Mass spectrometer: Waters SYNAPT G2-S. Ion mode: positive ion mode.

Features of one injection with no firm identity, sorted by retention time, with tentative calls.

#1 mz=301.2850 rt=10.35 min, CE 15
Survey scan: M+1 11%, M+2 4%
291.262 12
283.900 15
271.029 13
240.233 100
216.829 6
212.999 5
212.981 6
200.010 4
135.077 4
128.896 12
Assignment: Likely lauramidopropyl dimethylamine oxide, CCCCCCCCCCCC(=O)NCCC[N+](C)(C)[O-] or a close isomer (C17H36N2O2, [M+H]+). Class: Fatty Acyls. This scan alone may not settle the call.
Annotated peaks: m/z 240.233 C15H30NO+ (C2H7NO lost)
Structure candidates for C17H36N2O2 [M+H]+, most likely first: lauramidopropyl dimethylamine oxide, CCCCCCCCCCCC(=O)NCCC[N+](C)(C)[O-], p=0.71 | none of these, p=0.29

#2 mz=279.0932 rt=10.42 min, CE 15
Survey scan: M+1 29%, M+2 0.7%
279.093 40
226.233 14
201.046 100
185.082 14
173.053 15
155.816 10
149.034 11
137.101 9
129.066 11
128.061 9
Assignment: [M+H]+ of C18H15OP; best candidate, uncertain: Triphenylphosphine oxide, O=P(c1ccccc1)(c1ccccc1)c1ccccc1. Class: Benzene and substituted derivatives.
Annotated peaks: m/z 279.093 precursor | m/z 201.046 C12H10OP+ (C6H6 lost)
Structure candidates for C18H15OP [M+H]+, most likely first: Triphenylphosphine oxide, O=P(c1ccccc1)(c1ccccc1)c1ccccc1, p=0.61 | none of these, p=0.39

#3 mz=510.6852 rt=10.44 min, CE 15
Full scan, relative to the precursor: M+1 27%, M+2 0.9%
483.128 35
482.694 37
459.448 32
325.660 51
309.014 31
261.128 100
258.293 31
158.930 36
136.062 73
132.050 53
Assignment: Losses from the precursor: CO to 482.694. Formula: undetermined. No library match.

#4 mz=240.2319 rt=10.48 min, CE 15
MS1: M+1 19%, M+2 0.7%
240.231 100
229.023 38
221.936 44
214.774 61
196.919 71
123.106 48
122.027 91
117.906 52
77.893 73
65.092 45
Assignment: Best ion formula, uncertain: C15H30NO+. This scan alone may not settle the call. Much of the strong signal is not assigned to this ion.

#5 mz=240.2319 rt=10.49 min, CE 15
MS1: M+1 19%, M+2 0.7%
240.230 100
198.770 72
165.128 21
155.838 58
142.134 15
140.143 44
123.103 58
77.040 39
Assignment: Best ion formula, uncertain: C15H30NO+. This scan alone may not settle the call.
Annotated peaks: m/z 240.230 precursor | m/z 140.143 C9H18N+ | m/z 77.040 C6H5+
Structure candidates for C15H29NO [M+H]+, most likely first: Pseudodistamine, CCCC=CC=CCNCC(O)CCCCC, p=0.10 | none of these, p=0.90

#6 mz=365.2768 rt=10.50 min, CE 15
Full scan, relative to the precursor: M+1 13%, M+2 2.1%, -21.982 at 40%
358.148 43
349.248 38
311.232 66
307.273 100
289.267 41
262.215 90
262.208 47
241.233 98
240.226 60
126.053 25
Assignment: [M+Na]+ of C19H38N2O3; a weak lead is Lauramidopropyl betaine, CCCCCCCCCCCC(=O)NCCC[N+](C)(C)CC(=O)[O-] or something close to it.

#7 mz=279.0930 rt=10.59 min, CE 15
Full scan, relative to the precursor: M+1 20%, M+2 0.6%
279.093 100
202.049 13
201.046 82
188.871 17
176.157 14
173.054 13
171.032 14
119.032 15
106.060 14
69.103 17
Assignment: [M+H]+ of C18H15OP; best candidate, uncertain: Triphenylphosphine oxide, O=P(c1ccccc1)(c1ccccc1)c1ccccc1.

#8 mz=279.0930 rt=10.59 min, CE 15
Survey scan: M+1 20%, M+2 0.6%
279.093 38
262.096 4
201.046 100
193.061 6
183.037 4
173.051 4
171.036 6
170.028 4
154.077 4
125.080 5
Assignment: Likely Triphenylphosphine oxide, O=P(c1ccccc1)(c1ccccc1)c1ccccc1 (C18H15OP, [M+H]+). Class: Benzene and substituted derivatives.
Annotated peaks: m/z 279.093 precursor | m/z 201.046 C12H10OP+ (*P(=O)(c1ccccc1)c1ccccc1)
Structure candidates for C18H15OP [M+H]+, most likely first: Triphenylphosphine oxide, O=P(c1ccccc1)(c1ccccc1)c1ccccc1, p=0.70 | none of these, p=0.30

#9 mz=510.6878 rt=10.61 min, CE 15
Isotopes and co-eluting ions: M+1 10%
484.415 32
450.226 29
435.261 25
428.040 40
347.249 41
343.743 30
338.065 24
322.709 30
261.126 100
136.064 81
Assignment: Formula: undetermined. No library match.

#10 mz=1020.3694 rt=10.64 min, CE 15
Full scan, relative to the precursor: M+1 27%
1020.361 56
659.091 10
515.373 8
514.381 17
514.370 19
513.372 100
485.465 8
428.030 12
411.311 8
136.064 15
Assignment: Ion C38H69N7O17P3S+, likely [M+H]+ of C38H68N7O17P3S; structure open.
Structure candidates for C38H68N7O17P3S [M+H]+, most likely first: 2-methylhexadecanoyl-CoA, CCCCCCCCCCCCCCC(C)C(=O)SCCNC(=O)CCNC(=O)C(O)C(C)(C)COP(=O)(O)OP(=O)(O)OCC1OC(n2cnc3c(N)ncnc32)C(O)C1OP(=O)(O)O, p=0.18 | CCCCCCCCCCCCCCCC(=O)CSCCNC(=O)CCNC(=O)C(O)C(C)(C)COP(=O)(O)OP(=O)(O)OCC1OC(n2cnc3c(N)ncnc32)C(O)C1OP(=O)(O)O, p=0.12 | isoheptadecanoyl-coA, CC(C)CCCCCCCCCCCCCC(=O)SCCNC(=O)CCNC(=O)C(O)C(C)(C)COP(=O)(O)OP(=O)(O)OCC1OC(n2cnc3c(N)ncnc32)C(O)C1OP(=O)(O)O, p=0.12 | heptadecanoyl-CoA, CCCCCCCCCCCCCCCCC(=O)SCCNC(=O)CCNC(=O)C(O)C(C)(C)COP(=O)(O)OP(=O)(O)OCC1OC(n2cnc3c(N)ncnc32)C(O)C1OP(=O)(O)O, p=0.09 | 3-methylpalmitoyl-CoA, CCCCCCCCCCCCCC(C)CC(=O)SCCNC(=O)CCNC(=O)C(O)C(C)(C)COP(=O)(O)OP(=O)(O)OCC1OC(n2cnc3c(N)ncnc32)C(O)C1OP(=O)(O)O, p=0.06 | none of these, p=0.43

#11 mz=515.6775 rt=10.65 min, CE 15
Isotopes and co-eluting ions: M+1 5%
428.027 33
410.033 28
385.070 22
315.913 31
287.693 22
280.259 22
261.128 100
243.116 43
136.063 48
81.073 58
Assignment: Likely multiply charged ion. Another ion of the same compound would help confirm this.

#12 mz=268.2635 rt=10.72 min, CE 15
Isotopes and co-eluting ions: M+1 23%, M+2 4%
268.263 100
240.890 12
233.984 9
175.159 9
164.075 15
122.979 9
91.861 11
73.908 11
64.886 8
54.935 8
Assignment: Best ion formula, uncertain: C17H34NO+. This scan alone may not settle the call.

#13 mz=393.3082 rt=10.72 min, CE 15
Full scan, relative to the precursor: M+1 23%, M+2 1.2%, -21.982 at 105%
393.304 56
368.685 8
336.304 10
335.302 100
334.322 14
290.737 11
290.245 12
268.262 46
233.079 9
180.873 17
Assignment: [M+Na]+ of C21H42N2O3; a weak lead is Myristamidopropyl betaine, CCCCCCCCCCCCCC(=O)NCCC[N+](C)(C)CC(=O)[O-] or something close to it. Another ion of the same compound would help confirm this.
Annotated peaks: m/z 393.304 precursor | m/z 268.262 C17H34NO+

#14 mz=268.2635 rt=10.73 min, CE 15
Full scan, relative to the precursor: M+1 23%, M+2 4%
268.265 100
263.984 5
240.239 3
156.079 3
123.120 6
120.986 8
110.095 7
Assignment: Best ion formula, uncertain: C17H34NO+. This scan alone may not settle the call.

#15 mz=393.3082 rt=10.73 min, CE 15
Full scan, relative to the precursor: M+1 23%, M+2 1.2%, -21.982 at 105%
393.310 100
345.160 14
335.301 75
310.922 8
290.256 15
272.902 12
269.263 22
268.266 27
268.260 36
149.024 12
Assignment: [M+Na]+ of C21H42N2O3; a weak lead is Myristamidopropyl betaine, CCCCCCCCCCCCCC(=O)NCCC[N+](C)(C)CC(=O)[O-] or something close to it. Another ion of the same compound would help confirm this.
Annotated peaks: m/z 393.310 precursor | m/z 268.260 C17H34NO+

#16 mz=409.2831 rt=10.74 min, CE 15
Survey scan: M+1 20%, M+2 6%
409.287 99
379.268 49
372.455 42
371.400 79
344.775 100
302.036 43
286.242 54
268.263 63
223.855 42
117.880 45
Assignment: Losses from the precursor: C2H8NO4P to 268.263. Formula: undetermined. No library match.

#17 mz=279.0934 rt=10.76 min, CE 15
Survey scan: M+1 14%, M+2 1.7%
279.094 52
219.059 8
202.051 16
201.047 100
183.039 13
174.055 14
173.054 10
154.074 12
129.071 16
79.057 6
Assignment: Triphenylphosphine oxide, O=P(c1ccccc1)(c1ccccc1)c1ccccc1; C18H15OP, [M+H]+. No standard was run. Class: Benzene and substituted derivatives. This scan alone may not settle the call.
Annotated peaks: m/z 279.094 precursor | m/z 201.047 C12H10OP+ (*P(=O)(c1ccccc1)c1ccccc1)
Structure candidates for C18H15OP [M+H]+, most likely first: Triphenylphosphine oxide, O=P(c1ccccc1)(c1ccccc1)c1ccccc1, p=0.93 | none of these, p=0.07

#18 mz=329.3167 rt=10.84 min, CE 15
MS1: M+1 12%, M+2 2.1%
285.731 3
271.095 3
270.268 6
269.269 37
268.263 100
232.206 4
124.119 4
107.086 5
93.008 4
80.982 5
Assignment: Likely N,N-dimethyl-3-(tetradecanoylamino)propan-1-amine oxide, CCCCCCCCCCCCCC(=O)NCCC[N+](C)(C)[O-] or a close isomer (C19H40N2O2, [M+H]+). Class: Fatty Acyls.
Annotated peaks: m/z 268.263 C17H34NO+ (C2H7NO lost) | m/z 107.086 C8H11+
Structure candidates for C19H40N2O2 [M+H]+, most likely first: N,N-dimethyl-3-(tetradecanoylamino)propan-1-amine oxide, CCCCCCCCCCCCCC(=O)NCCC[N+](C)(C)[O-], p=0.79 | none of these, p=0.21

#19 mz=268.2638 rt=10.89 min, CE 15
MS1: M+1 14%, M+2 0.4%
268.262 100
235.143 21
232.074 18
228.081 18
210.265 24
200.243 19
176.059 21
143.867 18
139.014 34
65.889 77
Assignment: Best ion formula, uncertain: C17H34NO+. This scan alone may not settle the call. Much of the strong signal is not assigned to this ion.

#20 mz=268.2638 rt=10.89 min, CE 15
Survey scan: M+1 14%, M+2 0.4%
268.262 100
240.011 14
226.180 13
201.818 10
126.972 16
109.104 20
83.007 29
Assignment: Best ion formula, uncertain: C17H34NO+. This scan alone may not settle the call.

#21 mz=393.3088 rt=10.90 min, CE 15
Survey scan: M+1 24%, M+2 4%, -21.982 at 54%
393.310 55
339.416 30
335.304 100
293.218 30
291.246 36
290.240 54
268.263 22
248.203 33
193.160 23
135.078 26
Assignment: Best ion formula, uncertain: C21H42N2NaO3+. Another ion of the same compound would help confirm this.

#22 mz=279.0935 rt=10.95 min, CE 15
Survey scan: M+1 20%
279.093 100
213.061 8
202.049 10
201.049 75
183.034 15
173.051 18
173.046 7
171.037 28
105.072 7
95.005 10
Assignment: Ion formula C18H16OP+; adduct and structure open. This scan alone may not settle the call.

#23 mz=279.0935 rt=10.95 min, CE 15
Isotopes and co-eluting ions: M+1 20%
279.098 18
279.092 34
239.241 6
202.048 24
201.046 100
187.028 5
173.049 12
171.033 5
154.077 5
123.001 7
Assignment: Triphenylphosphine oxide, O=P(c1ccccc1)(c1ccccc1)c1ccccc1; C18H15OP, [M+H]+. No standard was run. Class: Benzene and substituted derivatives. This scan alone may not settle the call.
Annotated peaks: m/z 279.092 precursor | m/z 201.046 C12H10OP+ (*P(=O)(c1ccccc1)c1ccccc1) | m/z 187.028 C11H8OP+ (C7H8 lost)
Structure candidates for C18H15OP [M+H]+, most likely first: Triphenylphosphine oxide, O=P(c1ccccc1)(c1ccccc1)c1ccccc1, p=0.93 | none of these, p=0.07

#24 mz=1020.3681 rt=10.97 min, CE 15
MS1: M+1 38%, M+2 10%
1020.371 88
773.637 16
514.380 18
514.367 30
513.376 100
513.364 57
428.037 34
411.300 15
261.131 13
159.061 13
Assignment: Ion C38H69N7O17P3S+, likely [M+H]+ of C38H68N7O17P3S; structure open.
Structure candidates for C38H68N7O17P3S [M+H]+, most likely first: 2-methylhexadecanoyl-CoA, CCCCCCCCCCCCCCC(C)C(=O)SCCNC(=O)CCNC(=O)C(O)C(C)(C)COP(=O)(O)OP(=O)(O)OCC1OC(n2cnc3c(N)ncnc32)C(O)C1OP(=O)(O)O, p=0.14 | 3-methylpalmitoyl-CoA, CCCCCCCCCCCCCC(C)CC(=O)SCCNC(=O)CCNC(=O)C(O)C(C)(C)COP(=O)(O)OP(=O)(O)OCC1OC(n2cnc3c(N)ncnc32)C(O)C1OP(=O)(O)O, p=0.14 | isoheptadecanoyl-coA, CC(C)CCCCCCCCCCCCCC(=O)SCCNC(=O)CCNC(=O)C(O)C(C)(C)COP(=O)(O)OP(=O)(O)OCC1OC(n2cnc3c(N)ncnc32)C(O)C1OP(=O)(O)O, p=0.10 | heptadecanoyl-CoA, CCCCCCCCCCCCCCCCC(=O)SCCNC(=O)CCNC(=O)C(O)C(C)(C)COP(=O)(O)OP(=O)(O)OCC1OC(n2cnc3c(N)ncnc32)C(O)C1OP(=O)(O)O, p=0.10 | CCCCCCCCCCCCCCCC(=O)CSCCNC(=O)CCNC(=O)C(O)C(C)(C)COP(=O)(O)OP(=O)(O)OCC1OC(n2cnc3c(N)ncnc32)C(O)C1OP(=O)(O)O, p=0.08 | none of these, p=0.44

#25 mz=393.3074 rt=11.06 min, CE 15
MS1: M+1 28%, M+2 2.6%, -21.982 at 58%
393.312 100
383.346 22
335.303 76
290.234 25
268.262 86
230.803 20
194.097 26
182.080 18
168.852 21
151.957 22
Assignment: Best ion formula, uncertain: C21H42N2NaO3+. Another ion of the same compound would help confirm this.

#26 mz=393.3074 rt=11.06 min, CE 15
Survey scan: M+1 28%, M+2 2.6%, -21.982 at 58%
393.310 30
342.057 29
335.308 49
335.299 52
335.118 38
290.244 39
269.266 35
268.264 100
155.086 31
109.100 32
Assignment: Likely Myristamidopropyl betaine, CCCCCCCCCCCCCC(=O)NCCC[N+](C)(C)CC(=O)[O-] or a close isomer (C21H42N2O3, [M+Na]+).
Annotated peaks: m/z 393.310 precursor | m/z 335.308 C21H39N2O+ (H3NaO2 lost) | m/z 335.299 C19H40N2NaO+ (C2H2O2 lost) | m/z 268.264 C17H34NO+ | m/z 155.086 C12H11+
Structure candidates for C21H42N2O3 [M+Na]+, most likely first: Myristamidopropyl betaine, CCCCCCCCCCCCCC(=O)NCCC[N+](C)(C)CC(=O)[O-], p=0.81 | none of these, p=0.19

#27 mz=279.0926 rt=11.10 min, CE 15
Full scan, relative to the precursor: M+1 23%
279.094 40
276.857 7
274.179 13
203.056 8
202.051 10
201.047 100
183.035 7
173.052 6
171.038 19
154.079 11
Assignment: [M+H]+ of C18H15OP; best candidate, uncertain: Triphenylphosphine oxide, O=P(c1ccccc1)(c1ccccc1)c1ccccc1. Class: Benzene and substituted derivatives. This scan alone may not settle the call.
Annotated peaks: m/z 279.094 precursor | m/z 201.047 C12H10OP+ (C6H6 lost)
Structure candidates for C18H15OP [M+H]+, most likely first: Triphenylphosphine oxide, O=P(c1ccccc1)(c1ccccc1)c1ccccc1, p=0.58 | none of these, p=0.42

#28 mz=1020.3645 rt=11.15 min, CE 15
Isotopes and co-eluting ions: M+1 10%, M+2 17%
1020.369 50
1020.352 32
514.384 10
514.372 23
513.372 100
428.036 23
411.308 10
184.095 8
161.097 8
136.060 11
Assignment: Ion C38H69N7O17P3S+, likely [M+H]+ of C38H68N7O17P3S; structure open. Class: Fatty Acyls.
Annotated peaks: m/z 1020.369 precursor | m/z 1020.352 precursor | m/z 161.097 C11H13O+
Structure candidates for C38H68N7O17P3S [M+H]+, most likely first: heptadecanoyl-CoA, CCCCCCCCCCCCCCCCC(=O)SCCNC(=O)CCNC(=O)C(O)C(C)(C)COP(=O)(O)OP(=O)(O)OCC1OC(n2cnc3c(N)ncnc32)C(O)C1OP(=O)(O)O, p=0.19 | 2-methylhexadecanoyl-CoA, CCCCCCCCCCCCCCC(C)C(=O)SCCNC(=O)CCNC(=O)C(O)C(C)(C)COP(=O)(O)OP(=O)(O)OCC1OC(n2cnc3c(N)ncnc32)C(O)C1OP(=O)(O)O, p=0.15 | isoheptadecanoyl-coA, CC(C)CCCCCCCCCCCCCC(=O)SCCNC(=O)CCNC(=O)C(O)C(C)(C)COP(=O)(O)OP(=O)(O)OCC1OC(n2cnc3c(N)ncnc32)C(O)C1OP(=O)(O)O, p=0.10 | CCCCCCCCCCCCCCCC(=O)CSCCNC(=O)CCNC(=O)C(O)C(C)(C)COP(=O)(O)OP(=O)(O)OCC1OC(n2cnc3c(N)ncnc32)C(O)C1OP(=O)(O)O, p=0.06 | 3-methylpalmitoyl-CoA, CCCCCCCCCCCCCC(C)CC(=O)SCCNC(=O)CCNC(=O)C(O)C(C)(C)COP(=O)(O)OP(=O)(O)OCC1OC(n2cnc3c(N)ncnc32)C(O)C1OP(=O)(O)O, p=0.06 | none of these, p=0.44

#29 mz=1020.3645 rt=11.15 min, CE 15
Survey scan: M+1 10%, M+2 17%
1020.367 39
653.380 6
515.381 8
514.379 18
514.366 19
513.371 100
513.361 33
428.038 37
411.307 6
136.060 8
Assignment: Ion C38H69N7O17P3S+, likely [M+H]+ of C38H68N7O17P3S; structure open.
Structure candidates for C38H68N7O17P3S [M+H]+, most likely first: 2-methylhexadecanoyl-CoA, CCCCCCCCCCCCCCC(C)C(=O)SCCNC(=O)CCNC(=O)C(O)C(C)(C)COP(=O)(O)OP(=O)(O)OCC1OC(n2cnc3c(N)ncnc32)C(O)C1OP(=O)(O)O, p=0.19 | heptadecanoyl-CoA, CCCCCCCCCCCCCCCCC(=O)SCCNC(=O)CCNC(=O)C(O)C(C)(C)COP(=O)(O)OP(=O)(O)OCC1OC(n2cnc3c(N)ncnc32)C(O)C1OP(=O)(O)O, p=0.10 | isoheptadecanoyl-coA, CC(C)CCCCCCCCCCCCCC(=O)SCCNC(=O)CCNC(=O)C(O)C(C)(C)COP(=O)(O)OP(=O)(O)OCC1OC(n2cnc3c(N)ncnc32)C(O)C1OP(=O)(O)O, p=0.09 | CCCCCCCCCCCCCCCC(=O)CSCCNC(=O)CCNC(=O)C(O)C(C)(C)COP(=O)(O)OP(=O)(O)OCC1OC(n2cnc3c(N)ncnc32)C(O)C1OP(=O)(O)O, p=0.08 | 3-methylpalmitoyl-CoA, CCCCCCCCCCCCCC(C)CC(=O)SCCNC(=O)CCNC(=O)C(O)C(C)(C)COP(=O)(O)OP(=O)(O)OCC1OC(n2cnc3c(N)ncnc32)C(O)C1OP(=O)(O)O, p=0.05 | none of these, p=0.49

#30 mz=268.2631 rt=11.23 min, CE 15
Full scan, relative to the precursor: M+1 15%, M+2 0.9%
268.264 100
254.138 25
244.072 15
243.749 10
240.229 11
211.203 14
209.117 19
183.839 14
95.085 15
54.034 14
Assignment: Losses from the precursor: C2H4 to 240.229. Formula: undetermined. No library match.

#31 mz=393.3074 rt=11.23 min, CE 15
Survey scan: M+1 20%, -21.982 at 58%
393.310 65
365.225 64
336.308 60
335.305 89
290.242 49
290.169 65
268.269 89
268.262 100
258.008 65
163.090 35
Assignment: Best ion formula, uncertain: C21H42N2NaO3+. Another ion of the same compound would help confirm this.

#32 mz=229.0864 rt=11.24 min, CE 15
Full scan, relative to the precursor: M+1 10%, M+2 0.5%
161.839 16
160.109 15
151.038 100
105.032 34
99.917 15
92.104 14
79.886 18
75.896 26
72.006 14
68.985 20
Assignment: [M+H]+ of C14H12O3; a weak lead is oxybenzone, COc1ccc(C(=O)c2ccccc2)c(O)c1 or something close to it. Much of the strong signal is not assigned to this ion.

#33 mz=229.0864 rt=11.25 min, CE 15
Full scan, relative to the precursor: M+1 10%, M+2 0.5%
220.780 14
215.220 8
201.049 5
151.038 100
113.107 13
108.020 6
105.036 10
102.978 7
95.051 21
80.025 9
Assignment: Ion C14H13O3+, likely [M+H]+ of C14H12O3; structure open. Class: Benzene and substituted derivatives.
Annotated peaks: m/z 151.038 C8H7O3+ (C6H6 lost) | m/z 95.051 C6H7O+
Structure candidates for C14H12O3 [M+H]+, most likely first: oxybenzone, COc1ccc(C(=O)c2ccccc2)c(O)c1, p=0.34 | Salicylic acid p-tolyl ester, Cc1ccc(OC(=O)c2ccccc2O)cc1, p=0.12 | none of these, p=0.54

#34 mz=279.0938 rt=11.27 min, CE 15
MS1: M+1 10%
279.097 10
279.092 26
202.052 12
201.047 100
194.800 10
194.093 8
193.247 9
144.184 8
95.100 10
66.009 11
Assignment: [M+H]+ of C18H15OP; best candidate, uncertain: Triphenylphosphine oxide, O=P(c1ccccc1)(c1ccccc1)c1ccccc1. Class: Benzene and substituted derivatives.
Annotated peaks: m/z 279.092 precursor | m/z 201.047 C12H10OP+ (C6H6 lost)
Structure candidates for C18H15OP [M+H]+, most likely first: Triphenylphosphine oxide, O=P(c1ccccc1)(c1ccccc1)c1ccccc1, p=0.61 | none of these, p=0.39
